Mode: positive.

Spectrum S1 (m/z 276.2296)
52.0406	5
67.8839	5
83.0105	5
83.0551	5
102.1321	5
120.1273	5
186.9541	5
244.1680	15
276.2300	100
Ion formula C16H31NNaO+; adduct and structure open. Another ion of the same compound would help confirm this. Elutes at 20.6 min.

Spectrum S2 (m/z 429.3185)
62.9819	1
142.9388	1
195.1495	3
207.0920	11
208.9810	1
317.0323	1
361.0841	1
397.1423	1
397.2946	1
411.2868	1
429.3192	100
Ion formula probably C22H46NaO6+. Another ion of the same compound would help confirm this. Elutes at 20.7 min.

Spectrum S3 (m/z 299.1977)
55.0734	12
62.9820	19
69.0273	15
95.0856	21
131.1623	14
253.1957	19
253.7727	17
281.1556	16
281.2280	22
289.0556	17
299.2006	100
Ion formula C18H28NaO2+; adduct and structure open. Another ion of the same compound would help confirm this. Elutes at 20.7 min.

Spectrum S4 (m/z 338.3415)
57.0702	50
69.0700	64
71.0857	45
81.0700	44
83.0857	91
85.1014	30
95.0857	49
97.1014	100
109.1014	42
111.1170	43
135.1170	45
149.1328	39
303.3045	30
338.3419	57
Likely formula C22H43NO ([M+H]+, ion C22H44NO+). Elutes at 20.8 min.
Peak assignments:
  57.0702 = C4H9+
  69.0700 = C5H9+
  71.0857 = C5H11+
  81.0700 = C6H9+
  83.0857 = C6H11+
  85.1014 = C6H13+
  95.0857 = C7H11+
  97.1014 = C7H13+
  109.1014 = C8H13+
  111.1170 = C8H15+
  135.1170 = C10H15+
  149.1328 = C11H17+
  303.3045 = C22H39+ loss of H2O + NH3
  338.3419 = precursor

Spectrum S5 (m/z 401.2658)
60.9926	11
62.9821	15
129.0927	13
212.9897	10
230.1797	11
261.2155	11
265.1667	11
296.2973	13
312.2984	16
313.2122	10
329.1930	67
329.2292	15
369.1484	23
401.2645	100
Ion formula probably C20H42KO5+. Another ion of the same compound would help confirm this. Elutes at 20.8 min.

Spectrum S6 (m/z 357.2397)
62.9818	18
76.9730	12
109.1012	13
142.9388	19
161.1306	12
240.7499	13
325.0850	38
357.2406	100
Ion formula C18H38KO4+; adduct and structure open. Another ion of the same compound would help confirm this. Elutes at 20.9 min.

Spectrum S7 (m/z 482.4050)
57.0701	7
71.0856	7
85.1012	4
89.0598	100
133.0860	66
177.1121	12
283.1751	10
Likely formula C25H52O7 ([M+NH4]+, ion C25H56NO7+). Likely class: Organooxygen compounds. Elutes at 20.9 min.
Peak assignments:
  57.0701 = C4H9+
  71.0856 = C5H11+
  85.1012 = C6H13+
  283.1751 = C12H27O7+
Possible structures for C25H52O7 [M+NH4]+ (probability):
  CCCCCCCCCCCCCOCCOCCOCCOCCOCCOCCO (0.27)
  CCCCCCCCCCCC(C)OCCOCCOCCOCCOCCOCCO (in silico) (0.08)
  something else (0.65)

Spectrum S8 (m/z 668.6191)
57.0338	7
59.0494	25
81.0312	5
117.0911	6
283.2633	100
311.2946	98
Ion formula probably C41H82NO5+. Elutes at 21.0 min.
Peak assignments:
  57.0338 = C3H5O+
  59.0494 = C3H7O+
  117.0911 = C6H13O2+
  283.2633 = C18H35O2+
  311.2946 = C20H39O2+

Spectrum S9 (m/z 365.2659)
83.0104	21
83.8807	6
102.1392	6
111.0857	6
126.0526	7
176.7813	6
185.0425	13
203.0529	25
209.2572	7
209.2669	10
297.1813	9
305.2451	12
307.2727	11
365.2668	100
Ion formula C20H38NaO4+; adduct and structure open. A better scan would help confirm this. Elutes at 21.1 min.

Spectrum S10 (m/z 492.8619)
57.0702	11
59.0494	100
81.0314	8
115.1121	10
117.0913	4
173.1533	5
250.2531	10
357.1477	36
Fragments with one fitting formula: 115.1121 C7H15O+, 59.0494 C3H7O+, 57.0702 C4H9+. Formula: undetermined. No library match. Elutes at 21.2 min.

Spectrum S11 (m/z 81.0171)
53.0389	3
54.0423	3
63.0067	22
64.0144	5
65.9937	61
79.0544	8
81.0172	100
Losses from the precursor: H2O to 63.0067. Formula: undetermined. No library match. Elutes at 21.2 min.

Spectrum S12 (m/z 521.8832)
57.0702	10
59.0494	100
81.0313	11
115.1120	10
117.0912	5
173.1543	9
Fragments with one fitting formula: 173.1543 C10H21O2+, 117.0912 C6H13O2+, 115.1120 C7H15O+, 59.0494 C3H7O+, 57.0702 C4H9+. Formula: undetermined. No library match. Elutes at 21.3 min.

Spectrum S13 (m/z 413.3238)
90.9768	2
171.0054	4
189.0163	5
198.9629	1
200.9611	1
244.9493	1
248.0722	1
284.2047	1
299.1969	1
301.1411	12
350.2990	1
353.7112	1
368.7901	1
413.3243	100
Ion formula C22H46NaO5+; adduct and structure open. Another ion of the same compound would help confirm this. Elutes at 21.5 min.

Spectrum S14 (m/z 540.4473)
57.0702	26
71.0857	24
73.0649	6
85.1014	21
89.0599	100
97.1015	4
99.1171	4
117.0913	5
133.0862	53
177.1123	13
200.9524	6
Tentatively CCCCCCCCCCCCCCOCCOCCOCCOCCOCCOCCOCCO or a related isomer (C28H58O8, [M+NH4]+). Likely class: Organooxygen compounds. Elutes at 21.7 min.
Peak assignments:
  57.0702 = C4H9+
  71.0857 = C5H11+
  73.0649 = C4H9O+
  85.1014 = C6H13+
  97.1015 = C7H13+
  99.1171 = C7H15+
  117.0913 = C6H13O2+
Possible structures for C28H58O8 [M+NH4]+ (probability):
  CCCCCCCCCCCCCCOCCOCCOCCOCCOCCOCCOCCO (0.62)
  something else (0.38)

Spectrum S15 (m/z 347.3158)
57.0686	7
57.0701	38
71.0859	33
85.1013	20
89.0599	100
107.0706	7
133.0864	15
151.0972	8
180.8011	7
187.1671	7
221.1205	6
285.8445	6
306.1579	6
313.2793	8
Tentatively 2-[2-(2-tetradecoxyethoxy)ethoxy]ethanol, CCCCCCCCCCCCCCOCCOCCOCCO or a related isomer (C20H42O4, [M+H]+). Likely class: Organooxygen compounds. Elutes at 21.8 min.
Peak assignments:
  57.0701 = C4H9+
  71.0859 = C5H11+
  85.1013 = C6H13+
  107.0706 = C4H11O3+
  151.0972 = C6H15O4+
Possible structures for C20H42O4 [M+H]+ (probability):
  2-[2-(2-tetradecoxyethoxy)ethoxy]ethanol, CCCCCCCCCCCCCCOCCOCCOCCO (0.67)
  something else (0.33)

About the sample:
Instrument: Q Exactive HF
Sample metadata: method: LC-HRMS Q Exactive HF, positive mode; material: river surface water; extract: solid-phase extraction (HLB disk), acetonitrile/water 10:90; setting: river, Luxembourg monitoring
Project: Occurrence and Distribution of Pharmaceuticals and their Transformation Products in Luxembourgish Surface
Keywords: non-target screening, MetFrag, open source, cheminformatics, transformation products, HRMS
